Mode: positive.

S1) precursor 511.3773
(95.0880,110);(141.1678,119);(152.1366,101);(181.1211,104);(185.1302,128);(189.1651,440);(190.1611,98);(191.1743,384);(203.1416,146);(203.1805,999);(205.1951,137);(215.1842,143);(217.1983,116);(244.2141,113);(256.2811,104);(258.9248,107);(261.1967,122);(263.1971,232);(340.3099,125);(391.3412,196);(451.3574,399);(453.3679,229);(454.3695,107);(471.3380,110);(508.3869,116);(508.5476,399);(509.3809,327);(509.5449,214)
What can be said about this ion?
Best ion formula, uncertain: C33H51O4+. Much of the strong signal is not assigned to this ion. tR 7.9 min.

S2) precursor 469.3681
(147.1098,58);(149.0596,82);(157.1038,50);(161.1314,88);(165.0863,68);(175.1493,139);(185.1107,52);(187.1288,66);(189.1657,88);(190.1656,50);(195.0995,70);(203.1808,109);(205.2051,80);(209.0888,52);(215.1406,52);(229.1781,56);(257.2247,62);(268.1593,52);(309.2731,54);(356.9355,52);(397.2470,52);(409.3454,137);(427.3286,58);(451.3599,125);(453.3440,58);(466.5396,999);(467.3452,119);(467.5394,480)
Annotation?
Best ion formula, uncertain: C31H49O3+. Much of the strong signal is not assigned to this ion. tR 7.9 min.

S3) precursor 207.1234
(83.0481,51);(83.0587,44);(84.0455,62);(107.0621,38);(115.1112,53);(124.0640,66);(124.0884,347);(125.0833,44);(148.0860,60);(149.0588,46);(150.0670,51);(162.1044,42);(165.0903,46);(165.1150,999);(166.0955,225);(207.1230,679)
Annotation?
C10H15N4O+; most likely C10H14N4O as [M+H]+. No structure assigned. tR 7.9 min.

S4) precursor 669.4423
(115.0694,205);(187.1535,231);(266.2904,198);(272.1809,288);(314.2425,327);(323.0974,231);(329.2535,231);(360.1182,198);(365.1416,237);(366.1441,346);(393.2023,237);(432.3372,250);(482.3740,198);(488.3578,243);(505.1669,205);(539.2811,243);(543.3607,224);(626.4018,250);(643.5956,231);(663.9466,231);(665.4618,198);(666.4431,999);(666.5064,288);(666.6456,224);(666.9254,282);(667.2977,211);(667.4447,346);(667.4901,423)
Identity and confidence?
No annotation. tR 7.9 min.

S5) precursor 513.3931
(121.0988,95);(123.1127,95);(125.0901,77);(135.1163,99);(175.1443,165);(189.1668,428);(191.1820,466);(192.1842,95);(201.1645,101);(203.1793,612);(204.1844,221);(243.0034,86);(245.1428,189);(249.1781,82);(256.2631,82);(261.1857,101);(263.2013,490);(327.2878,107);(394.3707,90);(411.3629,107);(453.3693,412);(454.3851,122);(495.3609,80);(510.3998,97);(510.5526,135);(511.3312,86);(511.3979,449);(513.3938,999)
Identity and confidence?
Ion formula C33H53O4+; adduct and structure open. tR 8.0 min.

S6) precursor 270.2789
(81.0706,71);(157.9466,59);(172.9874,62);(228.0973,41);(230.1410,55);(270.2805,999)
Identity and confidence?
Best ion formula, uncertain: C17H36NO+. tR 8.0 min.

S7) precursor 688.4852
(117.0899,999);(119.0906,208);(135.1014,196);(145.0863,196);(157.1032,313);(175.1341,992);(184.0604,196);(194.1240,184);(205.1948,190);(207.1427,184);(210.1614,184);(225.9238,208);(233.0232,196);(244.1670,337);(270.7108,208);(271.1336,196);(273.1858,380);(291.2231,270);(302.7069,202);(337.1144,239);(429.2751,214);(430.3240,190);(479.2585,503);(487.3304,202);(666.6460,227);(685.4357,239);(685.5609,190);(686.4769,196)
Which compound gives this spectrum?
Fragments with one fitting formula: 145.0863 C7H13O3+, 135.1014 C6H15O3+. tR 8.0 min.

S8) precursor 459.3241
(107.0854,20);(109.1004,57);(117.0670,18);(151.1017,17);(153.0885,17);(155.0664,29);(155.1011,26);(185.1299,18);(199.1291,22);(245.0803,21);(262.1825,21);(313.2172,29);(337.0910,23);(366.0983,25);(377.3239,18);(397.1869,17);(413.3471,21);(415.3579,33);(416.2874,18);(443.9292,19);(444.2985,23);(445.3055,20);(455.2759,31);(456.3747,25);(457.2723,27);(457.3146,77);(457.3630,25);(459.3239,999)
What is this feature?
Best ion formula, uncertain: C30H44NaO2+. This ion alone may not settle the call. tR 8.0 min.

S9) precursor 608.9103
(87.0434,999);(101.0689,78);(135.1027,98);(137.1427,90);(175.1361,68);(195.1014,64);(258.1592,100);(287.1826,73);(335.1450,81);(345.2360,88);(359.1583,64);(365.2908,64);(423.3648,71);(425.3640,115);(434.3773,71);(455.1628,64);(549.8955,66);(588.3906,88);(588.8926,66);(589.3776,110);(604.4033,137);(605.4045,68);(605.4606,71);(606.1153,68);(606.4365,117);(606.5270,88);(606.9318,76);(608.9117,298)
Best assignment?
Fragments with one fitting formula: 87.0434 C4H7O2+. tR 8.0 min.

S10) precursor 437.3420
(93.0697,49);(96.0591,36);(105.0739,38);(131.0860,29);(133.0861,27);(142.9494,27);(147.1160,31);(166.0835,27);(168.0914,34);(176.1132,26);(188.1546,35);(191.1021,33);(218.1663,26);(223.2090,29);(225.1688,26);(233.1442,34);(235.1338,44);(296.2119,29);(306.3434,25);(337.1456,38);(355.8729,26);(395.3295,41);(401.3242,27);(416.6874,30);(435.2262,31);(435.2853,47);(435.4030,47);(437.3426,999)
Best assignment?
Best ion formula, uncertain: C30H45O2+. This scan alone may not settle the call. tR 8.0 min.

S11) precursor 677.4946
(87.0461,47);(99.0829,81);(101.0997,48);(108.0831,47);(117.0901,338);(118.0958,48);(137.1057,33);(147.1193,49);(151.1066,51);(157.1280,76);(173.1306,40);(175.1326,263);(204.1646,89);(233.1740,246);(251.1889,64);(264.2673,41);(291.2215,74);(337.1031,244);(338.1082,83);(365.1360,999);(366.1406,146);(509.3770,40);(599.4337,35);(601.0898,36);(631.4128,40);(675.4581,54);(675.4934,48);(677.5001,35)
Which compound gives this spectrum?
Best ion formula, uncertain: C40H69O8+. This scan alone may not settle the call. tR 8.0 min.

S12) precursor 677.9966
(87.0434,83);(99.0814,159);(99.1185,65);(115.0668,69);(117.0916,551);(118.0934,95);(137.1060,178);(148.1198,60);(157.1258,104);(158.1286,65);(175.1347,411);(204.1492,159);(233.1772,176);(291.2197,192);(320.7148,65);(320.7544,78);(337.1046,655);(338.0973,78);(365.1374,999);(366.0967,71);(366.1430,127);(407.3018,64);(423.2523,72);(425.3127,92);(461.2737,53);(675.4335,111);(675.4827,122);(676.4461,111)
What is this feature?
Fragments with one fitting formula: 158.1286 C7H16N3O+, 117.0916 C6H13O2+, 99.0814 C6H11O+, 87.0434 C4H7O2+. tR 8.0 min.

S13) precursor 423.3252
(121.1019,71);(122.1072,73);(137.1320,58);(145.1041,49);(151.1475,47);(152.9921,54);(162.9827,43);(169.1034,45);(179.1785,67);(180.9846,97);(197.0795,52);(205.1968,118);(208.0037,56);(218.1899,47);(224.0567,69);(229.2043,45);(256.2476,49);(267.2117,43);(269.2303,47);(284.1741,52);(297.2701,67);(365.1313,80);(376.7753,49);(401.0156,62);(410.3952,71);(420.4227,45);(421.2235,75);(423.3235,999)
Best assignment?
Best ion formula, uncertain: C27H44NaO2+. This ion alone may not settle the call. tR 8.0 min.

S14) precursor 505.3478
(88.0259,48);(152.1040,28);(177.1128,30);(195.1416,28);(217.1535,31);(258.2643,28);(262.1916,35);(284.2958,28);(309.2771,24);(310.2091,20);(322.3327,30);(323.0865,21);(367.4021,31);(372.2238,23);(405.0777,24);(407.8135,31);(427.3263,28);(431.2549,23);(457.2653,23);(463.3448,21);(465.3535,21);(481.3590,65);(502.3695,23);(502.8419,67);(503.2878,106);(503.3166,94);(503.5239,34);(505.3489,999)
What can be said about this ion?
Best ion formula, uncertain: C28H50NaO6+. This scan alone may not settle the call. tR 8.0 min.

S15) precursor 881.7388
(115.0747,52) C6H11O2+;(133.0820,87);(228.1348,51);(294.1756,49);(337.0994,48);(366.1304,51);(441.3729,999) C30H49O2+;(442.3776,438);(444.3744,51);(445.3049,60);(497.3990,62) C33H53O3+;(504.7314,48);(505.3465,67);(556.3272,54);(559.2390,52);(567.3447,48);(637.5035,49);(760.1258,49);(863.5890,95);(877.5364,89);(877.6005,162);(878.0233,51);(878.5562,173);(879.0273,86);(879.0583,78);(879.5385,89);(879.9642,57);(880.2061,57)
Which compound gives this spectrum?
Best ion formula, uncertain: C60H97O4+. This scan alone may not settle the call. tR 8.0 min.

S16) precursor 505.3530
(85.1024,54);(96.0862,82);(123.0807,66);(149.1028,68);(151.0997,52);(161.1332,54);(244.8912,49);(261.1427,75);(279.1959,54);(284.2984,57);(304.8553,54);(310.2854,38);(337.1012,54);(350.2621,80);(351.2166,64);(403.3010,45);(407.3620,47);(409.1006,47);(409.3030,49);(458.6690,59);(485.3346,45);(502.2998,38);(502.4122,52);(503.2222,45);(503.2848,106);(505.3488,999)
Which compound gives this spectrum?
Best ion formula, uncertain: C28H50NaO6+. This scan alone may not settle the call. tR 8.0 min.

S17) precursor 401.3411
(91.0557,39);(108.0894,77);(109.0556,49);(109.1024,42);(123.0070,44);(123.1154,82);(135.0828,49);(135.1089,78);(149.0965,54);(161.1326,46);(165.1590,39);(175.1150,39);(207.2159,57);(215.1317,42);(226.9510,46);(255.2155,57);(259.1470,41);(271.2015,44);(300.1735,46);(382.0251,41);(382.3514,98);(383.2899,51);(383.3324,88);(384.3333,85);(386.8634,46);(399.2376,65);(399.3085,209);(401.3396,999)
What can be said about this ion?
Best ion formula, uncertain: C27H45O2+. tR 8.1 min.

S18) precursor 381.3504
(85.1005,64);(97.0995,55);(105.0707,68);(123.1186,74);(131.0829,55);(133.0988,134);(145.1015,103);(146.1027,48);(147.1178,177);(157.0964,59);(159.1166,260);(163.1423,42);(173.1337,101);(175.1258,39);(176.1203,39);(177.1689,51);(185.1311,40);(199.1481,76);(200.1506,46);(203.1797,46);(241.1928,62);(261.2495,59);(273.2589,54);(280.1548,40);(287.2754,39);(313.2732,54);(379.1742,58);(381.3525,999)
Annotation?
Best ion formula, uncertain: C28H45+. tR 8.1 min.

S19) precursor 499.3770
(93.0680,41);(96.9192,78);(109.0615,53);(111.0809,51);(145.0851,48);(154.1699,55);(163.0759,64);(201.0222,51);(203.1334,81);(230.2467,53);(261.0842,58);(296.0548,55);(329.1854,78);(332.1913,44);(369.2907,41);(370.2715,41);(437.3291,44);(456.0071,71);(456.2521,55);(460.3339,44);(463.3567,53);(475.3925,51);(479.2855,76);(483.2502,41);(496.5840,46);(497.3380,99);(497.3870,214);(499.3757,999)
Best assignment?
Best ion formula, uncertain: C30H52NaO4+. This scan alone may not settle the call. tR 8.1 min.

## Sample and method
Species: Homo sapiens
Mass spectrometer: maXis
Run details: material: feces
Title: Danone fermentation study
